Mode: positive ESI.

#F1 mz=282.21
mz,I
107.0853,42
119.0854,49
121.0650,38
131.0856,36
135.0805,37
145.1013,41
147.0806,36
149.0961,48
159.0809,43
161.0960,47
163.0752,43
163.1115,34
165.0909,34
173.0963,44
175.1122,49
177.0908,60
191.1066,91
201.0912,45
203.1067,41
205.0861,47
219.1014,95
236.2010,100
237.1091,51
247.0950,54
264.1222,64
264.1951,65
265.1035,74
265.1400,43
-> No confident formula. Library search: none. Eluted at 232 s.

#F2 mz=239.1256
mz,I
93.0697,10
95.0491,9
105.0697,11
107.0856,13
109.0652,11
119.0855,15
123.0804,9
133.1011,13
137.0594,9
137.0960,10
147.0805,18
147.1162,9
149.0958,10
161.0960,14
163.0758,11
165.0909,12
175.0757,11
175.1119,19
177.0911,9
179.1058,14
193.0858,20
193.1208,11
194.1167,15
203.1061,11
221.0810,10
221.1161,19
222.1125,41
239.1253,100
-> Fragments with one fitting formula: 147.1162 C11H15+, 105.0697 C8H9+. No confident formula. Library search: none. Eluted at 236 s.

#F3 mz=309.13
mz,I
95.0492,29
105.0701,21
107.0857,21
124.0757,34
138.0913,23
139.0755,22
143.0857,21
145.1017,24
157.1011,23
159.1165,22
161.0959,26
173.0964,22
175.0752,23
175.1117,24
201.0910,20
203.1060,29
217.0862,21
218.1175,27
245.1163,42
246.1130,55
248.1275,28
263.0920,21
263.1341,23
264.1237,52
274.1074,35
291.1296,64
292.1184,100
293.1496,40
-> Fragments with one fitting formula: 159.1165 C12H15+, 157.1011 C12H13+, 145.1017 C11H13+, 143.0857 C11H11+, 107.0857 C8H11+, 105.0701 C8H9+, 95.0492 C6H7O+. No confident formula. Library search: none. Eluted at 223 s.

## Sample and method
Source given for the study: environmental samples
Mass spectrometer: Q Exactive
Preparation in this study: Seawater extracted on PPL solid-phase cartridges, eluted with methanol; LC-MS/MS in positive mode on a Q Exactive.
Study design: Non-targeted LC-MS/MS of solid-phase (PPL) extracted dissolved organic matter from marine water sampled in a bay. The runs are samples of different extraction volumes plus many blanks; no treatment comparison is designed.
Material: seawater dissolved organic matter
Extract: PPL solid-phase extraction
Method: positive mode
Project: Marine DOM Hawaii K-Bay Survey
MassIVE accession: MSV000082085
